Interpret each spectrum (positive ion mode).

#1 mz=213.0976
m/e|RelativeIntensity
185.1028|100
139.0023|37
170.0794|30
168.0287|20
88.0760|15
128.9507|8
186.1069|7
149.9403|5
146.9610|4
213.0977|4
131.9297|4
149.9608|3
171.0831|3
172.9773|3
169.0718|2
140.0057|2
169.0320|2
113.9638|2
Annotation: Tentatively CN(C=O)c1c(N)n(C)c(=O)n(C)c1=O (C8H12N4O3, [M+H]+). RT = 0.5 min.
Structure candidates for C8H12N4O3 [M+H]+, most likely first: CN(C=O)c1c(N)n(C)c(=O)n(C)c1=O (62%) | other (38%)
Fragment ions: m/z 213.0977 precursor | m/z 185.1028 C7H13N4O2+ loss of CO | m/z 170.0794 C6H10N4O2+• | m/z 88.0760 C4H10NO+

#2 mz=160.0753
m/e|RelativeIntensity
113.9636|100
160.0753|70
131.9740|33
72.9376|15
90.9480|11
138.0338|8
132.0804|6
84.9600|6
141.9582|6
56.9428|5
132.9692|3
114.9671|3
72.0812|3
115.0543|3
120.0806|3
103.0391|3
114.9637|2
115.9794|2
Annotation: The ion is C10H10NO+. A better scan would help confirm this. Some main peaks are unassigned, so the spectrum may be mixed. RT = 0.5 min

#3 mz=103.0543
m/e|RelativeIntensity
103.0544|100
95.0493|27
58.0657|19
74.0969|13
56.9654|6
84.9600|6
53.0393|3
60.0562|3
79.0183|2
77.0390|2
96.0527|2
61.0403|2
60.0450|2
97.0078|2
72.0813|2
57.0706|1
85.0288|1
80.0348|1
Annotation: Ion formula probably C8H7+. The call may need more than this one scan. RT = 0.5 min

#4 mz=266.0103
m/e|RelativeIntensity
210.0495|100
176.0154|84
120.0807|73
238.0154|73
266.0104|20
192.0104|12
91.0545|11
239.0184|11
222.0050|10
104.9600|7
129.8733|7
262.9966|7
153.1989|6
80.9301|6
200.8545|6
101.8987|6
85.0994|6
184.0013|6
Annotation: Probably not a sample metabolite as such: iron adduct ion, FeC10H12NO4+. A better scan would help confirm this. RT = 0.5 min

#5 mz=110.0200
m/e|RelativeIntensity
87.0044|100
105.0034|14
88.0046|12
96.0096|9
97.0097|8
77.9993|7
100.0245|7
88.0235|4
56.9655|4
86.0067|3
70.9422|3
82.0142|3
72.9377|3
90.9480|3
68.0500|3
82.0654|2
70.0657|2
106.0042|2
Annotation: Probably not a sample metabolite as such: magnesium adduct ion, MgC2H4N3O+. RT = 0.5 min

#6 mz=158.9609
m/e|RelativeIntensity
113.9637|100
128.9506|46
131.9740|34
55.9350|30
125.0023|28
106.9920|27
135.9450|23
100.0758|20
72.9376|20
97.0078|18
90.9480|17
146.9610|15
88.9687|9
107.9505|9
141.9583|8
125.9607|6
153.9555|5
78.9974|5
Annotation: Reads as inorganic or metal-containing ion. RT = 0.5 min

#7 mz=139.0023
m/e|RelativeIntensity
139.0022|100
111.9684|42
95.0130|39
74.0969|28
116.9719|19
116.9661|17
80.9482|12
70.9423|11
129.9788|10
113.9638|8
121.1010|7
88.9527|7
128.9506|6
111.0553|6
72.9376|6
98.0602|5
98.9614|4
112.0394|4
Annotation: Ion formula probably C6H3O4+. Possibly formed in the source. RT = 0.5 min

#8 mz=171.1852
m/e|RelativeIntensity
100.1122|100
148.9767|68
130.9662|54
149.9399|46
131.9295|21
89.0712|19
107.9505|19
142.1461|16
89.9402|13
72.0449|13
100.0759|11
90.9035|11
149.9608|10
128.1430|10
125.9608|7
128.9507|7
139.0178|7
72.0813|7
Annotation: C10H23N2+; most likely C10H22N2 as [M+H]+. No structure assigned. Some main peaks are unassigned, so the spectrum may be mixed. RT = 0.6 min

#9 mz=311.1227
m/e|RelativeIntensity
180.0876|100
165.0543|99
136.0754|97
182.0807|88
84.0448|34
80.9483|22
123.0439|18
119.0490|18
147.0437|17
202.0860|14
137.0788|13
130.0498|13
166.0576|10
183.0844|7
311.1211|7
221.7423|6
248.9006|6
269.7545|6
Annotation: C14H18N2O6, seen as [M+H]+; assigned to Glutamyltyrosine, NC(CCC(=O)NC(Cc1ccc(O)cc1)C(=O)O)C(=O)O. RT = 0.6 min.
Structure candidates for C14H18N2O6 [M+H]+, most likely first: Glutamyltyrosine, NC(CCC(=O)NC(Cc1ccc(O)cc1)C(=O)O)C(=O)O (92%) | other (8%)
Fragment ions: m/z 311.1211 precursor | m/z 202.0860 C12H12NO2+ | m/z 182.0807 C9H12NO3+ from *NC(Cc1ccc(O)cc1)C(=O)O | m/z 165.0543 C9H9O3+ from *C(Cc1ccc(O)cc1)C(=O)O | m/z 147.0437 C9H7O2+ | m/z 136.0754 C8H10NO+ tyrosine immonium | m/z 130.0498 C5H8NO3+ from *C(=O)CCC(N)C(=O)O | m/z 123.0439 C7H7O2+ | m/z 119.0490 C8H7O+ | m/z 84.0448 C4H6NO+

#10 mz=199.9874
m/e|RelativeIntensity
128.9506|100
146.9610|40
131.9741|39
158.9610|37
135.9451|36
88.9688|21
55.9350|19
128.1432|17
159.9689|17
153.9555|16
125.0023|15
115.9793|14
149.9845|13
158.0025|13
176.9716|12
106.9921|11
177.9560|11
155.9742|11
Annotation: Reads as inorganic or metal-containing ion. RT = 0.6 min

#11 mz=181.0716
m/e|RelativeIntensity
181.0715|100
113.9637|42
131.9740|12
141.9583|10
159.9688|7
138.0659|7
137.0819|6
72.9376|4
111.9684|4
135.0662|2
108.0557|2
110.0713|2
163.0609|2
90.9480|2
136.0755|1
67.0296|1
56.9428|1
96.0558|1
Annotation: The ion is C7H9N4O2+. RT = 0.6 min

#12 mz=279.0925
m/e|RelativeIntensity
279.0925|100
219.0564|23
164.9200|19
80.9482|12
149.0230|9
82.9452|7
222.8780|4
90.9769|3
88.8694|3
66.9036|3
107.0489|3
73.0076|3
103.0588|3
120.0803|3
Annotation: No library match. Formula: undetermined. Fragments with one fitting formula: 120.0803 C8H10N+. RT = 0.6 min

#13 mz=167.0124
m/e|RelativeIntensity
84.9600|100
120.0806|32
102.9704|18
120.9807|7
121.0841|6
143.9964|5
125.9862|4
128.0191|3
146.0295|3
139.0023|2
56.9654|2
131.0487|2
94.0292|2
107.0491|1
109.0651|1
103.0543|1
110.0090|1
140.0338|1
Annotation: Probably not a sample metabolite as such: calcium adduct ion, CaC5H7N2O2+. RT = 0.6 min

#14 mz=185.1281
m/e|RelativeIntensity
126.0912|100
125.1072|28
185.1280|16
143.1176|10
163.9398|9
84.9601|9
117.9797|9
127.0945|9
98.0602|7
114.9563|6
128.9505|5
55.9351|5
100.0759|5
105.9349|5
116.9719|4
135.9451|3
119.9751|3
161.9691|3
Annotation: C9H17N2O2+; most likely C9H16N2O2 as [M+H]+. No structure assigned. A better scan would help confirm this. RT = 0.6 min.
Structure candidates for C9H16N2O2 [M+H]+, most likely first: N-[3-(2-oxopyrrolidin-1-yl)propyl]acetamide, CC(=O)NCCCN1CCCC1=O (41%) | other (59%)
Fragment ions: m/z 185.1280 precursor | m/z 143.1176 C7H15N2O+ loss of C2H2O | m/z 126.0912 C7H12NO+ loss of C2H5NO | m/z 125.1072 C7H13N2+ loss of C2H4O2 | m/z 100.0759 C5H10NO+ loss of C4H7NO | m/z 98.0602 C5H8NO+ loss of C4H9NO

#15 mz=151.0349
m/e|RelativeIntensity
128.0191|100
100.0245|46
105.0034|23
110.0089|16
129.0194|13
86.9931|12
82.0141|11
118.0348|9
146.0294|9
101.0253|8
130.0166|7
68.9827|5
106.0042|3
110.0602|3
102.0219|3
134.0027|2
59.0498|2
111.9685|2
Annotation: Probably not a sample metabolite as such: magnesium adduct ion, MgC5H7N2O2+. RT = 0.7 min

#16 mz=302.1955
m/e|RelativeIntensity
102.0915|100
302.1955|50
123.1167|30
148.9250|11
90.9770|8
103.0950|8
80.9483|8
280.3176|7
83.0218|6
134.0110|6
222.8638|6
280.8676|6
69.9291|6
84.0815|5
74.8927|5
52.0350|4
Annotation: Ion formula probably C15H28NO5+. A better scan would help confirm this. RT = 0.7 min.
Fragment ions: m/z 302.1955 precursor | m/z 123.1167 C9H15+ | m/z 102.0915 C5H12NO+ | m/z 84.0815 C5H10N+

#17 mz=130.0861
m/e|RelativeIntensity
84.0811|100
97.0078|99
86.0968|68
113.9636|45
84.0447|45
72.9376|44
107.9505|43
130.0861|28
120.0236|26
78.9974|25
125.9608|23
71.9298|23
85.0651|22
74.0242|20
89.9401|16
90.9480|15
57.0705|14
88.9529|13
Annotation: The ion is C6H12NO2+. Some main peaks are unassigned, so the spectrum may be mixed. RT = 0.7 min

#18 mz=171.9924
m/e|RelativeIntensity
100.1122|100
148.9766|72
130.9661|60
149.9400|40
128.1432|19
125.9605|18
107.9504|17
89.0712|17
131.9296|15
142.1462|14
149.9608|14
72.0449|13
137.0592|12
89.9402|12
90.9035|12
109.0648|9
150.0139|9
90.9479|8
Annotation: Reads as inorganic or metal-containing ion. RT = 0.7 min

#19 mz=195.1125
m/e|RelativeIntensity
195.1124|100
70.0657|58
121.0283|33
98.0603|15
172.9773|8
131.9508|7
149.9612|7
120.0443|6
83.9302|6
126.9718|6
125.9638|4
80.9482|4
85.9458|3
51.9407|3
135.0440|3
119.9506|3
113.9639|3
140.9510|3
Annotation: Ion formula probably C10H15N2O2+. RT = 0.8 min.
Structure candidates for C10H14N2O2 [M+H]+, most likely first: O=C1C2CCCN2C(=O)C2CCCN12 (40%) | other (60%)
Fragment ions: m/z 195.1124 precursor | m/z 135.0440 C8H7O2+ loss of C2H8N2 | m/z 121.0283 C7H5O2+ loss of C3H10N2 | m/z 120.0443 C7H6NO+ loss of C3H9NO | m/z 98.0603 C5H8NO+ loss of C5H7NO | m/z 70.0657 C4H8N+

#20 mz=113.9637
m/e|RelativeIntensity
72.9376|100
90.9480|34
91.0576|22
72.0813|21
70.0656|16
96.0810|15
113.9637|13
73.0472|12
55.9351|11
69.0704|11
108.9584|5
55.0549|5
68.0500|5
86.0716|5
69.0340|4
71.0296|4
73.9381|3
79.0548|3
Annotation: Probably not a sample metabolite as such: iron adduct ion, FeC2H4NO+. RT = 0.8 min

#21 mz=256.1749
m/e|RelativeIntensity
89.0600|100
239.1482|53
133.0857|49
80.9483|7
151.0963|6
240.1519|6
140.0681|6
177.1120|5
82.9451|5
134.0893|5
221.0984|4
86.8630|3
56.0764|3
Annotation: [M+NH4]+ of C10H22O6, probably pentaethylene glycol, OCCOCCOCCOCCOCCO. RT = 0.9 min.
Structure candidates for C10H22O6 [M+NH4]+, most likely first: pentaethylene glycol, OCCOCCOCCOCCOCCO (90%) | other (10%)
Fragment ions: m/z 239.1482 C10H23O6+ loss of NH3 | m/z 177.1120 C8H17O4+ from *CCOCCOCCOCCO | m/z 151.0963 C6H15O4+ from *OCCOCCOCCO | m/z 133.0857 C6H13O3+ from *CCOCCOCCO | m/z 89.0600 C4H9O2+ from *CCOCCO

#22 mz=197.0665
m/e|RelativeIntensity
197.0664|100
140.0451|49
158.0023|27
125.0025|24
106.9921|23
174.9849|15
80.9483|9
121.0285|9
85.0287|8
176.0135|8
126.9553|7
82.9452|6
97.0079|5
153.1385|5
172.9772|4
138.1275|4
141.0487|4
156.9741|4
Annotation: C7H9N4O3+; most likely C7H8N4O3 as [M+H]+. No structure assigned. RT = 0.9 min

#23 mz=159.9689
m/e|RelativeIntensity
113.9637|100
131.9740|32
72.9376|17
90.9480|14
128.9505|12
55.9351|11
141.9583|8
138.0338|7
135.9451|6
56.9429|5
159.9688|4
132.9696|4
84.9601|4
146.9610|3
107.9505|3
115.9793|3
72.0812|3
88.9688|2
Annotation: Reads as inorganic or metal-containing ion. RT = 0.9 min

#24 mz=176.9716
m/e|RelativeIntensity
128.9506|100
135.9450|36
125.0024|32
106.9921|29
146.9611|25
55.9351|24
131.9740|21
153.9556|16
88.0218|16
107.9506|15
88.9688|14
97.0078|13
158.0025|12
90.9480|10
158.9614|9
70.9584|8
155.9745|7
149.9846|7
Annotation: Reads as inorganic or metal-containing ion. RT = 0.9 min

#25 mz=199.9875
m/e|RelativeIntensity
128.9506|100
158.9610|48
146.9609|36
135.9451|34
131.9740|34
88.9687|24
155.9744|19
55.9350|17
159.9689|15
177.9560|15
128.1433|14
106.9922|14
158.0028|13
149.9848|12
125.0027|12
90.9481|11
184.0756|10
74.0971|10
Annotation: Reads as inorganic or metal-containing ion. RT = 0.9 min

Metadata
Organism or sample type: Homo sapiens
Acquired on: Q Exactive
Run details: material: blood plasma
Project: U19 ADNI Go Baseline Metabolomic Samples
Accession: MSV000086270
